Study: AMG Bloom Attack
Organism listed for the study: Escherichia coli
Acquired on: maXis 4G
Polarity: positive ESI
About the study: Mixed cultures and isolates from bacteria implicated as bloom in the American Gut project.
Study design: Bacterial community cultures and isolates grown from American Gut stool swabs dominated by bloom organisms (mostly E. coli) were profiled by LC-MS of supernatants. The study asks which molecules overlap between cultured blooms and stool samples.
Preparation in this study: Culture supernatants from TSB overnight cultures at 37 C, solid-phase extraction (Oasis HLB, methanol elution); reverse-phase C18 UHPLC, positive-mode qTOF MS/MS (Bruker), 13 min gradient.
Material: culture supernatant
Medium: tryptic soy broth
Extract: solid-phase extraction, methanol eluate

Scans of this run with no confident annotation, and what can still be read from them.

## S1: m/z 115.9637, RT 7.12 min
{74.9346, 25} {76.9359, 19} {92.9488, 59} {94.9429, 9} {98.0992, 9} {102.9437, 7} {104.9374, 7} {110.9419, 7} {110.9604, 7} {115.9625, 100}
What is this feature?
Likely inorganic or metal-containing ion.

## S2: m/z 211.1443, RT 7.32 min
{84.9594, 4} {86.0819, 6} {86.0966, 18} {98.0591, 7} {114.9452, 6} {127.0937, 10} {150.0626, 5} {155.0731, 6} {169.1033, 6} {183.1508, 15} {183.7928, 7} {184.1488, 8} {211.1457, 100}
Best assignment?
Likely formula C11H18N2O2 ([M+H]+, ion C11H19N2O2+).

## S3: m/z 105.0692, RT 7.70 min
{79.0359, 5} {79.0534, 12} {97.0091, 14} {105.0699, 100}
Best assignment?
Tentative composition C8H9+.

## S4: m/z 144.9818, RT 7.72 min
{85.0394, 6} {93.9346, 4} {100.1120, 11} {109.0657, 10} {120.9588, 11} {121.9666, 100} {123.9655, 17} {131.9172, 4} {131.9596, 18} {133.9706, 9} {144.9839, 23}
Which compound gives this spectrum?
Likely inorganic or metal-containing ion.

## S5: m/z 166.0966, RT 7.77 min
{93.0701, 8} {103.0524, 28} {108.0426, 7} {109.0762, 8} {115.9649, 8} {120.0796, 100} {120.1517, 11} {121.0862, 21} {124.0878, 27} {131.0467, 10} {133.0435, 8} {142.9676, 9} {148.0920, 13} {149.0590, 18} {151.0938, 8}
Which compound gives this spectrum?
Fragments with one fitting formula: 121.0862 C5H13O3+, 109.0762 C6H9N2+, 93.0701 C7H9+. Formula: undetermined. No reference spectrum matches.

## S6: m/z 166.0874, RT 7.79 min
{95.0578, 4} {103.0542, 14}(C8H7+ (CH5NO2 lost)) {120.0815, 100}(C8H10N+ phenylalanine immonium) {121.0863, 7} {123.0945, 4} {124.0675, 4} {124.0877, 21} {125.0682, 3} {131.0424, 2} {132.0531, 4} {138.1014, 5} {139.1241, 3} {149.0292, 3} {149.0589, 6}(C9H9O2+ (NH3 lost)) {149.0812, 4} {164.0780, 2} {166.0869, 23}(C9H12NO2+ (precursor))
What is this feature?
Likely Phenylalanine, NC(Cc1ccccc1)C(=O)O (C9H11NO2, [M+H]+). Class: Carboxylic acids and derivatives. A better scan would help confirm this.
Ranked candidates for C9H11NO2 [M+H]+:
- Phenylalanine, NC(Cc1ccccc1)C(=O)O: 0.89
- something else: 0.11

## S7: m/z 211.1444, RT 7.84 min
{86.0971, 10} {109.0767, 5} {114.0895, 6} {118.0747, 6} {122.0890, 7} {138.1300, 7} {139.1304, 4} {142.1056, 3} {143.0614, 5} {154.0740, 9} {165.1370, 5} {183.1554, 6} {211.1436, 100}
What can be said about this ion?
[M+H]+ of C11H18N2O2; a weak lead is Cyclo(proline-leucine), CC(C)CC1NC(=O)C2CCCN2C1=O or something close to it.

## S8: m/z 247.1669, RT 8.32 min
{107.0613, 10}(C6H7N2+) {118.9643, 7} {120.0388, 5} {120.0788, 22} {121.0788, 9} {124.0878, 100}(C6H10N3+) {125.0819, 11}(C5H9N4+) {135.9680, 9} {148.9627, 9} {166.1163, 8} {178.9630, 9} {247.1635, 8}
What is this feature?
Tentative composition C12H19N6+. A better scan would help confirm this.

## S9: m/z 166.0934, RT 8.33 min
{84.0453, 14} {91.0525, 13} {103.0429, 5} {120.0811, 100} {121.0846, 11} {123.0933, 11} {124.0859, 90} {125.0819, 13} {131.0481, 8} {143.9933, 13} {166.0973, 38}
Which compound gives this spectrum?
Formula: undetermined. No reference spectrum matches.

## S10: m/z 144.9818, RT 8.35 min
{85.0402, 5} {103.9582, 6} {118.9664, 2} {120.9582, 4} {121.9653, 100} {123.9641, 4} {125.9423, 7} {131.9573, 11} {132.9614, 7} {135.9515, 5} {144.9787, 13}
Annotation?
Tentative composition C2H7ClO3P+. A better scan would help confirm this. Some main peaks are unassigned, so the spectrum may be mixed.

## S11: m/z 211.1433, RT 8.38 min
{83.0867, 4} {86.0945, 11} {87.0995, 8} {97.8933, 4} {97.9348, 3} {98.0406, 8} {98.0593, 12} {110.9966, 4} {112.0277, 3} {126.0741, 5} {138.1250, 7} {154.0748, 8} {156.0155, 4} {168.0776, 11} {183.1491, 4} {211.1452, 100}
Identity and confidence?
Ion formula C11H19N2O2+; adduct and structure open. A better scan would help confirm this.

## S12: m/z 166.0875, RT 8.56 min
{84.0437, 4} {103.0532, 13}(C8H7+ (CH5NO2 lost)) {107.0491, 2} {107.0628, 3} {120.0803, 100}(C8H10N+ (CH2O2 lost)) {121.0829, 5} {124.0860, 17} {125.0911, 4} {148.0886, 3} {149.0582, 4} {149.0848, 3}
Identity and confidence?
Likely Phenylalanine, NC(Cc1ccccc1)C(=O)O or a close isomer (C9H11NO2, [M+H]+). Class: Carboxylic acids and derivatives.
Ranked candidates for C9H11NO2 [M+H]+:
- Phenylalanine, NC(Cc1ccccc1)C(=O)O: 0.46
- something else: 0.54

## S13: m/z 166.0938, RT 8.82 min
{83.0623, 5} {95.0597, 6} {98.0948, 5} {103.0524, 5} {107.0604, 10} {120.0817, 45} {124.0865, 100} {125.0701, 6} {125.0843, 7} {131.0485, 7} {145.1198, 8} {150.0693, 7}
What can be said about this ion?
Fragments with one fitting formula: 124.0865 C6H10N3+. Formula: undetermined. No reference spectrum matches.

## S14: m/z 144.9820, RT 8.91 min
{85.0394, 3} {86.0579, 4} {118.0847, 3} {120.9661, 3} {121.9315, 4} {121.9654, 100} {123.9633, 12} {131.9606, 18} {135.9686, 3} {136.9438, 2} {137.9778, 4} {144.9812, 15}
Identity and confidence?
Likely inorganic or metal-containing ion.

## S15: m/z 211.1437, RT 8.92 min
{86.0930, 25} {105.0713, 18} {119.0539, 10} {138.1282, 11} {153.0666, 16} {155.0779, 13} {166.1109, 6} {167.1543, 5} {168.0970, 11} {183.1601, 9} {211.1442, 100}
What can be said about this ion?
Tentative composition C11H19N2O2+. A better scan would help confirm this.

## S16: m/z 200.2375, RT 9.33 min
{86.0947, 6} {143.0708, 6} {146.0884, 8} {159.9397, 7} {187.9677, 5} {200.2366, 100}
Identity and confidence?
Tentative composition C13H30N+.
